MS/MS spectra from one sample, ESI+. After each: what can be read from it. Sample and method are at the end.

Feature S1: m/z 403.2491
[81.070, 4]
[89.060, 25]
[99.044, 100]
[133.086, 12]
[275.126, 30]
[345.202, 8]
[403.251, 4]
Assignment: Fragments with one fitting formula: 133.086 C6H13O3+, 99.044 C5H7O2+, 89.060 C4H9O2+. Commonly read as 89.060 (polyethylene glycol unit), though other structures fit. Retention 8.5 min.

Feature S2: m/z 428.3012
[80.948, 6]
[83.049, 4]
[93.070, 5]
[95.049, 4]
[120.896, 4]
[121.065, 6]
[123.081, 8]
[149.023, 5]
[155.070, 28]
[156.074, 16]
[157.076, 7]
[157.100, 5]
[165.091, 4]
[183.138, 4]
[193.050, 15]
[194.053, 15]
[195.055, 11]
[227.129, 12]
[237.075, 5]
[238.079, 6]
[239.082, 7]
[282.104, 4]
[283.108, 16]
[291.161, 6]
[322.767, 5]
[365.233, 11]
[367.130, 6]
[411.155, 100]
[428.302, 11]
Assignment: Fragments with one fitting formula: 123.081 C8H11O+, 121.065 C8H9O+. Retention 8.9 min.

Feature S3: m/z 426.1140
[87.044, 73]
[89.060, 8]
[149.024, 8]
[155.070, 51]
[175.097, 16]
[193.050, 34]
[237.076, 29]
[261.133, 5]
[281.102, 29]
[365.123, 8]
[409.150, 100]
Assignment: Fragments with one fitting formula: 155.070 C8H11O3+, 89.060 C4H9O2+, 87.044 C4H7O2+. Retention 9.1 min.

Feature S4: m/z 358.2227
[85.029, 4] (C4H5O2+)
[98.984, 36]
[112.112, 7] (C7H14N+)
[128.070, 11] (C6H10NO2+)
[156.102, 100] (C8H14NO2+)
[165.091, 6] (C10H13O2+)
[174.992, 12]
[207.102, 4]
[212.164, 6] (C12H22NO2+)
[225.112, 7] (C12H17O4+)
[251.000, 7]
[258.169, 9]
Assignment: Ion formula probably C18H32NO6+. Another ion of the same compound would help confirm this. Confidence 0.56. Retention 9.4 min.

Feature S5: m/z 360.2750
[79.054, 6] (C6H7+)
[81.070, 7] (C6H9+)
[83.086, 6] (C6H11+)
[85.065, 6] (C5H9O+)
[93.070, 7] (C7H9+)
[95.049, 5] (C6H7O+)
[95.086, 9] (C7H11+)
[97.065, 7] (C6H9O+)
[99.044, 21] (C5H7O2+)
[105.070, 7] (C8H9+)
[107.086, 12] (C8H11+)
[109.065, 5] (C7H9O+)
[109.101, 12] (C8H13+)
[111.080, 11] (C7H11O+)
[111.117, 5] (C8H15+)
[123.081, 5] (C8H11O+)
[125.096, 4] (C8H13O+)
[133.101, 8] (C10H13+)
[135.117, 19] (C10H15+)
[149.060, 9] (C9H9O2+)
[149.097, 5] (C10H13O+)
[152.144, 14] (C10H18N+)
[153.091, 46] (C9H13O2+)
[153.128, 7] (C10H17O+)
[170.154, 5] (C10H20NO+)
[171.102, 16] (C9H15O3+)
[180.139, 10] (C11H18NO+)
[197.117, 5] (C11H17O3+)
[198.149, 100] (C11H20NO2+)
[225.148, 28]
[242.176, 58] (C13H24NO3+)
[293.210, 5]
[297.184, 4]
[325.176, 5]
[343.191, 6]
Assignment: Ion formula probably C19H38NO5+. Confidence 0.88. Retention 9.6 min.

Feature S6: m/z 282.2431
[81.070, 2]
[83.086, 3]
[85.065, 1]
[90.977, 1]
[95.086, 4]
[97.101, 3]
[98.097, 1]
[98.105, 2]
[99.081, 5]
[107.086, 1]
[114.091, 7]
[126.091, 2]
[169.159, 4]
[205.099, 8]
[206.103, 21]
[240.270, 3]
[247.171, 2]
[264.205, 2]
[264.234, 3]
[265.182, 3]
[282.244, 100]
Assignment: Ion formula probably C17H32NO2+. Retention 9.9 min.

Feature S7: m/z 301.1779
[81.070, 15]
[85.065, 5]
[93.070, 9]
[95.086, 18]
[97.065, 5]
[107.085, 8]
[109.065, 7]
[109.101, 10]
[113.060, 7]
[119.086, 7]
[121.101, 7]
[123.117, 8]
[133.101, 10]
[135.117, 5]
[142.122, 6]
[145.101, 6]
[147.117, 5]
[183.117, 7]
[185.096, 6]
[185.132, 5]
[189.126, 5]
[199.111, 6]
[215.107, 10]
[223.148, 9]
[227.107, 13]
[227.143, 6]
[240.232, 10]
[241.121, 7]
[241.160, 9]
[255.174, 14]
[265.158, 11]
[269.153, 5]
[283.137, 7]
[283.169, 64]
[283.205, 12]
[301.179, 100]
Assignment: Fragments with one fitting formula: 147.117 C11H15+, 145.101 C11H13+, 135.117 C10H15+, 133.101 C10H13+, 123.117 C9H15+, 121.101 C9H13+, 119.086 C9H11+, 113.060 C6H9O2+, 109.101 C8H13+, 109.065 C7H9O+, 107.085 C8H11+, 97.065 C6H9O+, 95.086 C7H11+, 93.070 C7H9+, 85.065 C5H9O+, 81.070 C6H9+. Retention 10.1 min.

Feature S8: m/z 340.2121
[79.054, 14] (C6H7+)
[81.070, 15] (C6H9+)
[85.102, 14] (C6H13+)
[89.060, 100]
[90.063, 32]
[93.070, 24] (C7H9+)
[95.085, 36] (C7H11+)
[97.065, 18] (C6H9O+)
[107.085, 15] (C8H11+)
[109.101, 15] (C8H13+)
[119.085, 18] (C9H11+)
[121.101, 23] (C9H13+)
[130.122, 15]
[131.085, 14] (C10H11+)
[133.086, 31]
[133.101, 23] (C10H13+)
[134.089, 18]
[135.090, 15]
[156.102, 18] (C8H14NO2+)
[160.113, 24] (C11H14N+)
[161.060, 56] (C10H9O2+)
[161.096, 29] (C11H13O+)
[161.133, 16] (C12H17+)
[188.107, 22]
[196.127, 28]
[197.128, 31]
[223.134, 18] (C13H19O3+)
[249.148, 29] (C15H21O3+)
[277.216, 17]
[287.200, 23]
[290.220, 50]
[305.210, 31]
[305.244, 17]
[322.246, 57]
[323.227, 15]
[323.269, 66]
Assignment: Ion formula probably C18H30NO5+. Confidence 0.72. Retention 10.1 min.

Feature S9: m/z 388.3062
[81.070, 4] (C6H9+)
[149.060, 13] (C9H9O2+)
[161.096, 14] (C11H13O+)
[163.148, 8] (C12H19+)
[180.175, 19] (C12H22N+)
[208.170, 8] (C13H22NO+)
[226.180, 100] (C13H24NO2+)
[270.207, 43] (C15H28NO3+)
Assignment: Ion formula probably C21H42NO5+. Another ion of the same compound would help confirm this. Confidence 0.62. Retention 10.1 min.

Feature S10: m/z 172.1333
[81.070, 5] (C6H9+)
[95.086, 9] (C7H11+)
[100.112, 19]
[101.115, 21]
[109.101, 100] (C8H13+)
[111.081, 4] (C7H11O+)
[119.086, 8] (C9H11+)
[126.103, 11]
[130.061, 9]
[137.096, 5] (C9H13O+)
[155.107, 19] (C9H15O2+)
[172.133, 9] (C9H18NO2+ (precursor))
Assignment: Ion C9H18NO2+, likely [M+NH4]+ of C9H14O2; structure open. Confidence 0.80. Retention 10.8 min.

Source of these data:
Acquired on: Q Exactive
Run type: blank
Data set: Moorea2021 Diel PearlJam Recharge
MassIVE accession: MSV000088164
